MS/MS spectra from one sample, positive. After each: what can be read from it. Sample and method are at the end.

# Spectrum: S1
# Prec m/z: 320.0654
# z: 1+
279.0386,999 (C16H8FN2S+ (loss of C2H3N))
70.0592,146
70.0554,58
69.0705,43
END
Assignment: Best ion formula, uncertain: C18H11FN3S+. Retention 4.7 min.

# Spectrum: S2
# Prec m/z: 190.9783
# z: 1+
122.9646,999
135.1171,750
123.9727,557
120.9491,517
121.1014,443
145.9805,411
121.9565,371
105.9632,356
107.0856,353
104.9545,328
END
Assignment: Likely inorganic or metal-containing ion. Retention 8.2 min.

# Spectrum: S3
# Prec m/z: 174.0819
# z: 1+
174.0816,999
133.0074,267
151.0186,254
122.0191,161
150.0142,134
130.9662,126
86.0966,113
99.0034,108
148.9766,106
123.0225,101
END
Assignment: Formula: undetermined. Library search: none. Retention 2.4 min.

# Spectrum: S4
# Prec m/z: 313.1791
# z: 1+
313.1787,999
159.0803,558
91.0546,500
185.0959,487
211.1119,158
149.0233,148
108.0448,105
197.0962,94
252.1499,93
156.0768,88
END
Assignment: Tentative formulas, best first: C20H25O3+ 0.82. Under C20H25O3+: assigned ions: 211.1119 C15H15O+, 197.0962 C14H13O+, 185.0959 C13H13O+, 159.0803 C11H11O+, 149.0233 C8H5O3+, 91.0546 C7H7+. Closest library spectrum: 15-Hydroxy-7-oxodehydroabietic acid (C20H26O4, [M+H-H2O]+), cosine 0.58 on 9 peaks; too weak to name it. Retention 5.2 min.

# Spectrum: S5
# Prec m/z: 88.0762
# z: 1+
88.0761,999 (C4H10NO+ (precursor))
70.0657,423 (C4H8N+ (loss of H2O))
60.0815,90 (C3H10N+ (loss of CO))
58.0659,88 (C3H8N+ (loss of CH2O))
71.0497,54 (C4H7O+ (loss of NH3))
60.0563,38
60.0451,34 (C2H6NO+ (loss of C2H4))
59.0736,25
70.9739,13
END
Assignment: Likely formula C4H9NO ([M+H]+, ion C4H10NO+). Retention 12.1 min.
Candidates for C4H9NO [M+H]+, with the chance of each: 2-methylazetidin-2-ol, CC1(O)CCN1 7% | 3-aminobut-3-en-2-ol, C=C(N)C(C)O 5% | 1-imino-2-methylpropan-2-ol, CC(C)(O)C=N 3% | other 85%

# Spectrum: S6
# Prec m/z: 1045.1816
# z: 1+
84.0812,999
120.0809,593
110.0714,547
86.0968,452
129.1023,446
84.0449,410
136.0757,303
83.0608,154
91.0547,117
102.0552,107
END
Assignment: Small ions: 120.0809 C8H10N+, 110.0714 C5H8N3+, 102.0552 C4H8NO2+, 91.0547 C7H7+, 86.0968 C5H12N+, 84.0812 C5H10N+, 84.0449 C4H6NO+, 83.0608 C4H7N2+. Often a marker: 120.0809 (phenylalanine immonium), 110.0714 (histidine immonium), 86.0968 (leucine or isoleucine immonium); isomers are possible. Formula: undetermined. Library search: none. Retention 4.6 min.

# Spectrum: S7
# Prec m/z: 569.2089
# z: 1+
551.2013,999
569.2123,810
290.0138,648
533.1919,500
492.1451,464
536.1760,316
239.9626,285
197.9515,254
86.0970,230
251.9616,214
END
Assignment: Precursor loses H2O to 551.2013. Small ions: 86.0970 C5H12N+. Often a marker: 86.0970 (leucine or isoleucine immonium); isomers are possible. Tentative formulas, best first: C27H34N2NaO10+ 0.47. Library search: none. Retention 4.5 min.

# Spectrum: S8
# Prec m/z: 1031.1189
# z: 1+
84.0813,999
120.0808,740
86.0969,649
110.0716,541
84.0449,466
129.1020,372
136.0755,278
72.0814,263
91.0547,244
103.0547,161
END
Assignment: Small ions: 120.0808 C8H10N+, 110.0716 C5H8N3+, 103.0547 C8H7+, 91.0547 C7H7+, 86.0969 C5H12N+, 84.0813 C5H10N+, 84.0449 C4H6NO+, 72.0814 C4H10N+. Often a marker: 120.0808 (phenylalanine immonium), 110.0716 (histidine immonium), 91.0547 (benzyl or tropylium); isomers are possible. Formula: undetermined. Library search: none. Retention 4.8 min.

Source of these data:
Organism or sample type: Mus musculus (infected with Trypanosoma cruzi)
Mass spectrometer: Q Exactive
Study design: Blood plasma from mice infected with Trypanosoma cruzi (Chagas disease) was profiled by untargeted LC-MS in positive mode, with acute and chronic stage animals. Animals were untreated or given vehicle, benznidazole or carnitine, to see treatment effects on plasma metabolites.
Health: chronic Chagas disease
Material: blood plasma
Latitude and longitude as deposited: 35.19 N, 97.44 W
Extract: methanol (100%)
Treatment: carnitine
Method: polar C18, positive mode, Q Exactive
Dataset: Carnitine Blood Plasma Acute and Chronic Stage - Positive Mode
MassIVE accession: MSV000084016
